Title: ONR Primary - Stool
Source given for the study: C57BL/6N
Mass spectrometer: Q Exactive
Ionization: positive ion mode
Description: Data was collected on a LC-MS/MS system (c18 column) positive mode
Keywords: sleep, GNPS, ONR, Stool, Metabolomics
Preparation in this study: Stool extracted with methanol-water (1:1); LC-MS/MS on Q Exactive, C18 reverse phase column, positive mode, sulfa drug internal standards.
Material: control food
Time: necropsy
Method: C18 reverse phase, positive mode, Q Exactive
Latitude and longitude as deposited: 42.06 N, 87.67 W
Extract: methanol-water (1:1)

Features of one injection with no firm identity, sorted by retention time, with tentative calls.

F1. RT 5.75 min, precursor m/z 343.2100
{293.2105, 100%}
{189.1120, 35%} C9H17O4+
{155.1066, 35%} C9H15O2+
{137.0958, 26%} C9H13O+
{125.0959, 33%} C8H13O+
{109.1011, 71%} C8H13+
{97.1010, 21%} C7H13+
{95.0854, 57%} C7H11+
{71.0857, 26%} C5H11+
{67.0545, 26%} C5H7+
Annotation: Likely formula C18H30O6 ([M+H]+, ion C18H31O6+).

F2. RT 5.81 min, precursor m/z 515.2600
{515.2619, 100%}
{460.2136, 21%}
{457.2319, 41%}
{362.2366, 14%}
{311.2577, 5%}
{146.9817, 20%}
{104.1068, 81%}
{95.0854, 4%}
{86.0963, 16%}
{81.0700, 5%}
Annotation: Small ions: 104.1068 C5H14NO+, 95.0854 C7H11+, 86.0963 C5H12N+, 81.0700 C6H9+. Possible markers: 104.1068 (choline). No formula scored well. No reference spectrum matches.

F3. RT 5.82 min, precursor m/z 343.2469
{293.2104, 100%} C18H29O3+ loss of CH6O2
{173.1172, 38%} C9H17O3+
{155.1064, 20%} C9H15O2+
{139.1115, 44%} C9H15O+
{125.0960, 20%} C8H13O+
{109.1010, 30%} C8H13+
{99.0803, 75%} C6H11O+
{97.1010, 19%} C7H13+
{95.0854, 18%} C7H11+
{71.0857, 69%} C5H11+
Annotation: A weak lead: FA 18:2;O3 methyl ester, C19H34O5, [M+H]+.

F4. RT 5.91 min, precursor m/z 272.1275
{272.1275, 58%} C16H18NO3+ (precursor)
{258.1072, 6%}
{257.1043, 100%} C15H15NO3+•
{253.1950, 8%}
{245.1899, 5%}
{227.1059, 5%} C15H15O2+ loss of CH3NO
{216.1019, 22%} C13H14NO2+ loss of C3H4O
{157.1009, 7%} C12H13+
{131.0854, 5%} C10H11+
{95.0854, 5%} C7H11+
Annotation: Likely formula C16H17NO3 ([M+H]+, ion C16H18NO3+).

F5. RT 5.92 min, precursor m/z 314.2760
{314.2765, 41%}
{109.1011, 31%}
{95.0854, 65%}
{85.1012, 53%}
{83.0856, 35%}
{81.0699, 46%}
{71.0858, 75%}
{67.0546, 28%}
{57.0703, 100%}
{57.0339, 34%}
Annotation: Small ions: 109.1011 C8H13+, 95.0854 C7H11+, 85.1012 C6H13+, 83.0856 C6H11+, 81.0699 C6H9+, 71.0858 C5H11+, 67.0546 C5H7+, 57.0703 C4H9+, 57.0339 C3H5O+. No formula scored well. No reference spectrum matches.

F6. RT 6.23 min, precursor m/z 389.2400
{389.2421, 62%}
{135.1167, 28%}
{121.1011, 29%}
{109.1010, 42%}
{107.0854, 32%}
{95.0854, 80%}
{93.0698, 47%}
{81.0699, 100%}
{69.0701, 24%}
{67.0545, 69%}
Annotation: Small ions: 135.1167 C10H15+, 121.1011 C9H13+, 109.1010 C8H13+, 107.0854 C8H11+, 95.0854 C7H11+, 93.0698 C7H9+, 81.0699 C6H9+, 69.0701 C5H9+, 67.0545 C5H7+. No formula scored well. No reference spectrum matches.

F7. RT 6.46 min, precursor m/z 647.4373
{277.2164, 28%} C18H29O2+
{233.1895, 27%} C16H25O+
{184.0739, 11%}
{177.1127, 10%} C8H17O4+
{147.0790, 23%}
{133.0858, 65%} C6H13O3+
{121.0651, 10%} C8H9O+
{89.0596, 100%} C4H9O2+
{87.0439, 25%} C4H7O2+
{57.0702, 45%} C4H9+
Annotation: Likely formula C34H62O11 ([M+H]+, ion C34H63O11+).
Structure candidates for C34H62O11 [M+H]+, most likely first: Oxtoxynol-10, CC(C)(C)CC(C)(C)c1ccc(OCCOCCOCCOCCOCCOCCOCCOCCOCCOCCO)cc1, p=46% | other, p=54%

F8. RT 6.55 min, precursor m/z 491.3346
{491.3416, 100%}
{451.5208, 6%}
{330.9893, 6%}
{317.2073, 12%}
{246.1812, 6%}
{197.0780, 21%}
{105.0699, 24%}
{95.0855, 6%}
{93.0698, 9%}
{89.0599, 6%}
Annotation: Small ions: 105.0699 C8H9+, 95.0855 C7H11+, 93.0698 C7H9+, 89.0599 C4H9O2+. Possible markers: 89.0599 (polyethylene glycol unit). No formula scored well. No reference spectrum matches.

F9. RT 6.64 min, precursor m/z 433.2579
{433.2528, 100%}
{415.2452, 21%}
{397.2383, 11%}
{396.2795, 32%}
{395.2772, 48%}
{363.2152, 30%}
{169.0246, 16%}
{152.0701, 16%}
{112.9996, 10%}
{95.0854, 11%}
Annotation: Precursor loses 2 H2O to 397.2383. Small ions: 169.0246 C6H5N2O4+, 152.0701 C8H10NO2+, 95.0854 C7H11+. No formula scored well. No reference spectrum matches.

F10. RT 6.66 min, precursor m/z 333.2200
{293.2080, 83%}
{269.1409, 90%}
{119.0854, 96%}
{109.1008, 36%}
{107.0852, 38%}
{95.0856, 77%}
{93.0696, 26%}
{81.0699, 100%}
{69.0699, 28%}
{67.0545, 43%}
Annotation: Small ions: 119.0854 C9H11+, 109.1008 C8H13+, 107.0852 C8H11+, 95.0856 C7H11+, 93.0696 C7H9+, 81.0699 C6H9+, 69.0699 C5H9+, 67.0545 C5H7+. No formula scored well. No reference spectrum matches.

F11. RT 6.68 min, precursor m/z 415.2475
{415.2461, 100%} C25H35O5+ (precursor)
{397.2362, 31%} C25H33O4+ loss of H2O
{369.1982, 21%}
{367.2266, 40%} C24H31O3+ loss of CH4O2
{351.1840, 53%}
{339.1945, 17%} C22H27O3+ loss of C3H8O2
{333.1718, 12%}
{329.1745, 11%} C20H25O4+ loss of C5H10O
{107.0855, 11%} C8H11+
{95.0852, 7%} C7H11+
Annotation: Best ion formula, uncertain: C25H35O5+. Another ion of the same compound would help confirm this.

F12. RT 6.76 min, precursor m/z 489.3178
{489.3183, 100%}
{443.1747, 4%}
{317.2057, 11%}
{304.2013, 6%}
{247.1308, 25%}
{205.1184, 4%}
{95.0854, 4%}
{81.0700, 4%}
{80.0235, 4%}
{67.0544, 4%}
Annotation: Small ions: 95.0854 C7H11+, 81.0700 C6H9+, 67.0544 C5H7+. No formula scored well. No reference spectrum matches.

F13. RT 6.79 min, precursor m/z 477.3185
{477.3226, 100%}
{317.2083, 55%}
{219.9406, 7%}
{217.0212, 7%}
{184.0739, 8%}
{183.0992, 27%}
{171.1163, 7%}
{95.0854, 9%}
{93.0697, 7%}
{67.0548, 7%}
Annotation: Small ions: 171.1163 C13H15+, 95.0854 C7H11+, 93.0697 C7H9+. No formula scored well. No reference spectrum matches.

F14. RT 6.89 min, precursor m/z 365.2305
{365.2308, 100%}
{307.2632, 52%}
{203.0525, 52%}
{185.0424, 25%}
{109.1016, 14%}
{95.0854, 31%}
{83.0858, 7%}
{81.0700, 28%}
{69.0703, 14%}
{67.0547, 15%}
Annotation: Small ions: 109.1016 C8H13+, 95.0854 C7H11+, 83.0858 C6H11+, 81.0700 C6H9+, 69.0703 C5H9+, 67.0547 C5H7+. No formula scored well. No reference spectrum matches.

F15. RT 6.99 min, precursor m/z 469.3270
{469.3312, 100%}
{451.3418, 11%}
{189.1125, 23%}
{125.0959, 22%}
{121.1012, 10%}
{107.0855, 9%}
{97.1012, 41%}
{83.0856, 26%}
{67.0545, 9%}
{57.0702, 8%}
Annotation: Small ions: 125.0959 C8H13O+, 121.1012 C9H13+, 107.0855 C8H11+, 97.1012 C7H13+, 83.0856 C6H11+, 67.0545 C5H7+, 57.0702 C4H9+. Ranked ion formulas (unconfirmed): C25H45N2O6+, score 0.24. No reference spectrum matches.

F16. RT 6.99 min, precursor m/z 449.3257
{281.1031, 22%}
{155.0098, 100%}
{137.0001, 21%}
{109.9674, 19%}
{109.1012, 89%} C8H13+
{95.0853, 50%} C7H11+
{81.0700, 35%} C6H9+
{71.0857, 41%} C5H11+
{67.0547, 27%} C5H7+
{57.0704, 26%} C4H9+
Annotation: Best ion formula, uncertain: C27H45O5+. Another ion of the same compound would help confirm this.

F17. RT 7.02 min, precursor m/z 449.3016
{449.3021, 100%} C23H46O6P+ (precursor)
{431.3123, 5%}
{155.0106, 12%} C3H8O5P+
{136.9998, 13%} C3H6O4P+
{109.1009, 6%} C8H13+
{95.0854, 5%} C7H11+
{71.0857, 6%} C5H11+
{69.0702, 8%} C5H9+
{67.0545, 6%} C5H7+
{57.0705, 5%} C4H9+
Annotation: Best ion formula, uncertain: C23H46O6P+. Another ion of the same compound would help confirm this.

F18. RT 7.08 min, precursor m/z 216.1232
{216.1240, 100%} C10H18NO4+ (precursor)
{198.1127, 47%} C10H16NO3+ loss of H2O
{157.0267, 4%}
{151.9376, 27%}
{133.9275, 8%}
{133.1017, 5%}
{126.0913, 39%} C7H12NO+ loss of C3H6O3
{81.0338, 5%} C5H5O+
{71.0495, 4%} C4H7O+
{70.0654, 5%} C4H8N+
Annotation: Best ion formula, uncertain: C10H18NO4+.

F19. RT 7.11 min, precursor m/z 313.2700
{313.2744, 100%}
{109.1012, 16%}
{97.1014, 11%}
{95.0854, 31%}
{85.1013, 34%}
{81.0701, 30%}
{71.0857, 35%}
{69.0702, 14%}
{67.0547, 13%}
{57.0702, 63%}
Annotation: Small ions: 109.1012 C8H13+, 97.1014 C7H13+, 95.0854 C7H11+, 85.1013 C6H13+, 81.0701 C6H9+, 71.0857 C5H11+, 69.0702 C5H9+, 67.0547 C5H7+, 57.0702 C4H9+. No formula scored well. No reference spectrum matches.

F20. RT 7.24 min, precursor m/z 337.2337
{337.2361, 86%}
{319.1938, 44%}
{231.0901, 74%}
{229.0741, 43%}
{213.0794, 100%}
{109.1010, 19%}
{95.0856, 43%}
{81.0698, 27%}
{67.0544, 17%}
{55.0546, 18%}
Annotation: Best ion formula, uncertain: C18H34NaO4+. This spectrum alone may not be enough to confirm it.

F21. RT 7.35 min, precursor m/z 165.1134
{165.1133, 100%} C8H13N4+ (precursor)
{148.0866, 83%} C8H10N3+ loss of NH3
{142.9666, 86%}
{124.0867, 92%} C6H10N3+ loss of C2H3N
{115.9639, 40%}
{107.0602, 42%} C6H7N2+ loss of C2H6N2
{95.0854, 58%}
{83.0605, 63%} C4H7N2+ loss of C4H6N2
{81.0700, 85%} C6H9+ loss of C2H4N4
{67.0545, 61%} C5H7+ loss of C3H6N4
Annotation: Composition C8H13N4+; not identified further. A better scan would help confirm this.

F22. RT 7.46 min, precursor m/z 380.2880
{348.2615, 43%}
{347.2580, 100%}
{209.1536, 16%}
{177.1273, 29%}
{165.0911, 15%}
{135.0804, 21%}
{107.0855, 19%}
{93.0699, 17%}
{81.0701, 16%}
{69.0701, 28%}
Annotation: Small ions: 165.0911 C10H13O2+, 135.0804 C9H11O+, 107.0855 C8H11+, 93.0699 C7H9+, 81.0701 C6H9+, 69.0701 C5H9+. No formula scored well. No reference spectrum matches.

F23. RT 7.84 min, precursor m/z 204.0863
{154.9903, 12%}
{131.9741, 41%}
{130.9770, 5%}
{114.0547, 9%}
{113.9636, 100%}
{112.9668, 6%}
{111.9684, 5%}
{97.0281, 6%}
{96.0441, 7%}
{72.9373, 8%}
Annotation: Best ion formula, uncertain: C8H14NO5+. This spectrum alone may not be enough to confirm it. Some main peaks are unassigned, so the spectrum may be mixed.

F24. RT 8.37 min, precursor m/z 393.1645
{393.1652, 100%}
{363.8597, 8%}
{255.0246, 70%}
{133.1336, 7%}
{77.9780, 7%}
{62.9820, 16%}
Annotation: Small ions: 133.1336 C6H17N2O+. Ranked ion formulas (unconfirmed): C19H25N2O7+, score 0.10. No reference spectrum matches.

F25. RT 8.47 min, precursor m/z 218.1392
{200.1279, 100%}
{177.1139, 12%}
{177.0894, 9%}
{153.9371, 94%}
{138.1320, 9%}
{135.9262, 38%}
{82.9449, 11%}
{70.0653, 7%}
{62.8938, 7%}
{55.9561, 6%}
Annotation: Best ion formula, uncertain: C10H20NO4+. Another ion of the same compound would help confirm this.

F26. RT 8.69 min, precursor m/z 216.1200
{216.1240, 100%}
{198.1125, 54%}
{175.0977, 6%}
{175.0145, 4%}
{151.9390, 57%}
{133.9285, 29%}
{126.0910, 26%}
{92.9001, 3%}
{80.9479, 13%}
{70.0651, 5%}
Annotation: No formula scored well. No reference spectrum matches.

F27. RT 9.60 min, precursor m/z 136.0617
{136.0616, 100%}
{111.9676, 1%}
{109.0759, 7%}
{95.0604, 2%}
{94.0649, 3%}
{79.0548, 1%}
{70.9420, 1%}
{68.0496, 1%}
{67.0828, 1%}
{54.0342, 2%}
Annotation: Best ion formula, uncertain: C5H6N5+. A better scan would help confirm this.

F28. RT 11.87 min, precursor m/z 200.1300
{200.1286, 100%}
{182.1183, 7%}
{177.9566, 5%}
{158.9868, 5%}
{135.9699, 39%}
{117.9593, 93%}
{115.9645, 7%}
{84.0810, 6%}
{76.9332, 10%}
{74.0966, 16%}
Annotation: Small ions: 84.0810 C5H10N+, 74.0966 C4H12N+. No formula scored well. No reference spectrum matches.

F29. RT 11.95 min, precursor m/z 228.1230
{228.1229, 100%} C11H18NO4+ (precursor)
{204.9318, 4%}
{168.1020, 9%} C9H14NO2+ loss of C2H4O2
{158.9274, 3%}
{126.0908, 4%} C7H12NO+
{114.0895, 2%}
{98.0959, 2%} C6H12N+
{96.0807, 5%} C6H10N+
{84.9597, 4%}
{84.0807, 10%} C5H10N+
Annotation: Best ion formula, uncertain: C11H18NO4+. A better scan would help confirm this.
